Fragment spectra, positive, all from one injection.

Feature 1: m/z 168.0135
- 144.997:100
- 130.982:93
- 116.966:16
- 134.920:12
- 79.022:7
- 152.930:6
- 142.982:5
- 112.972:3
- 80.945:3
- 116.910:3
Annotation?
Likely inorganic or metal-containing ion. This scan alone may not settle the call. Retention time: 48 s.

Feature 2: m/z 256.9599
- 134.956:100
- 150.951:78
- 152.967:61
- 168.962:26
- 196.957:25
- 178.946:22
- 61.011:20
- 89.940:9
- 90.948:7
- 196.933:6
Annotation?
Likely inorganic or metal-containing ion. Retention time: 47 s.

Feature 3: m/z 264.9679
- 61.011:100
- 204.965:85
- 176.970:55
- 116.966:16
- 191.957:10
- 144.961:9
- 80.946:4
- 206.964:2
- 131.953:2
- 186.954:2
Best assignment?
Likely inorganic or metal-containing ion. Retention time: 50 s.

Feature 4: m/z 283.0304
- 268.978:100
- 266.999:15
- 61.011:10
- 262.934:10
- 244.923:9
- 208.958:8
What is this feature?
Likely inorganic or metal-containing ion. Retention time: 50 s.

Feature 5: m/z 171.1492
- 89.071:100 C3H9N2O+ loss of C6H10
- 72.045:100 C3H6NO+ loss of C6H13N
- 171.149:56 C9H19N2O+ (precursor)
- 83.086:29 C6H11+ loss of C3H8N2O
- 55.055:12 C4H7+
- 114.971:3
- 78.950:3
- 148.977:2
- 130.982:2
- 116.966:2
Best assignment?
Ion C9H19N2O+, likely [M+H]+ of C9H18N2O; structure open. Retention time: 49 s.
Structure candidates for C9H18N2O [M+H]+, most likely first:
  3-Cyclohexyl-1,1-dimethylurea, CN(C)C(=O)NC1CCCCC1: 0.14
  not listed: 0.86

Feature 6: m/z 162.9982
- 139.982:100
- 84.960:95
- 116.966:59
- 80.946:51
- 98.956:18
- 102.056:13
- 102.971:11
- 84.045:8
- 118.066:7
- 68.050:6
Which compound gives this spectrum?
Likely inorganic or metal-containing ion. Retention time: 51 s.

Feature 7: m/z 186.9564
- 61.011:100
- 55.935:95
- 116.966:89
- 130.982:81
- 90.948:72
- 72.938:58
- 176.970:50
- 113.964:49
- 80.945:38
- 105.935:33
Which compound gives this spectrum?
Likely inorganic or metal-containing ion. Retention time: 51 s.

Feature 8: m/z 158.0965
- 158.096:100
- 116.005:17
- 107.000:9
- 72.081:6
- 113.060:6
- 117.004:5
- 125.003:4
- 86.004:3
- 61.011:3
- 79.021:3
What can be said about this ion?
Tentative composition C11H12N+. Possibly formed in the source. Retention time: 46 s.

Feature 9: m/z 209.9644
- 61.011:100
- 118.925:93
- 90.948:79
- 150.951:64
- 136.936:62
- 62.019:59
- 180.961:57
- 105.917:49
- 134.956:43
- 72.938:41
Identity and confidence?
Likely inorganic or metal-containing ion. Retention time: 47 s.

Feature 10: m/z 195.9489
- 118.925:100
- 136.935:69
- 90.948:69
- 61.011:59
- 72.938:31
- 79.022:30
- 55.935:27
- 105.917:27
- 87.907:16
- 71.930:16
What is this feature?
Likely inorganic or metal-containing ion. Retention time: 53 s.

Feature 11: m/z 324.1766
- 163.108:100 C6H15N2O3+
- 162.076:28 C6H12NO4+
- 102.055:28 C4H8NO2+
- 144.066:23 C6H10NO3+
- 145.097:18 C6H13N2O2+
- 115.039:14 C5H7O3+
- 84.045:12 C4H6NO+
- 68.050:8 C4H6N+
- 187.108:7 C8H15N2O3+
- 110.060:6 C6H8NO+
Identity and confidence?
Ion C12H26N3O7+, likely [M+H]+ of C12H25N3O7; structure open. Class: Organooxygen compounds. Retention time: 53 s.
Structure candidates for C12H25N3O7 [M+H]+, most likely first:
  4-O-(6-Amino-6-deoxy-glucopyranosyl)-2-deoxy-streptamine, NCC1OC(OC2C(N)CC(N)C(O)C2O)C(O)C(O)C1O: 0.27
  Paromamine, NC1CC(N)C(OC2OC(CO)C(O)C(O)C2N)C(O)C1O: 0.21
  Tobramycin, fragment AB or degraded, NC1CC(N)C(OC2OC(CO)C(O)C(N)C2O)C(O)C1O: 0.10
  not listed: 0.42

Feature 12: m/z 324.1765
- 163.108:100 C6H15N2O3+
- 162.076:26 C6H12NO4+
- 102.055:24 C4H8NO2+
- 145.097:22 C6H13N2O2+
- 144.066:21 C6H10NO3+
- 84.045:13 C4H6NO+
- 115.039:12 C5H7O3+
- 68.050:8 C4H6N+
- 187.108:7 C8H15N2O3+
- 110.061:7 C6H8NO+
What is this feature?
Ion C12H26N3O7+, likely [M+H]+ of C12H25N3O7; structure open. Class: Organooxygen compounds. Retention time: 48 s.
Structure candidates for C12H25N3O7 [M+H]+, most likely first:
  4-O-(6-Amino-6-deoxy-glucopyranosyl)-2-deoxy-streptamine, NCC1OC(OC2C(N)CC(N)C(O)C2O)C(O)C(O)C1O: 0.27
  Paromamine, NC1CC(N)C(OC2OC(CO)C(O)C(O)C2N)C(O)C1O: 0.21
  Tobramycin, fragment AB or degraded, NC1CC(N)C(OC2OC(CO)C(O)C(N)C2O)C(O)C1O: 0.10
  not listed: 0.42

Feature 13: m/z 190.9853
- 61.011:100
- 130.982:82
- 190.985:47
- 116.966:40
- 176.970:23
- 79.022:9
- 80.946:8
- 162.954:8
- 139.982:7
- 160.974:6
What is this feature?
Likely inorganic or metal-containing ion. Retention time: 51 s.

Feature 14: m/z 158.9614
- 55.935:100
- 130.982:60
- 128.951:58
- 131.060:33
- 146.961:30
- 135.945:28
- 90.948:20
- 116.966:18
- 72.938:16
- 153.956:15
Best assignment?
Likely inorganic or metal-containing ion. Retention time: 49 s.

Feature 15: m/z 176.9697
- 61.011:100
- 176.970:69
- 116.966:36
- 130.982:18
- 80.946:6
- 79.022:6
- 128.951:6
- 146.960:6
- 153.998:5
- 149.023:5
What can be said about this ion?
Likely inorganic or metal-containing ion. Retention time: 49 s.

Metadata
MS platform: Q Exactive HF
Preparation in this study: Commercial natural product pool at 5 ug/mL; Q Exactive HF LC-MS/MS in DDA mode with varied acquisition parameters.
Method: DDA, NCE 40
Material: commercial natural products pool
Dose: 5 ug/mL
Title: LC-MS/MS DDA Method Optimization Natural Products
Keywords: Natural compounds, Parameters, DDA
MassIVE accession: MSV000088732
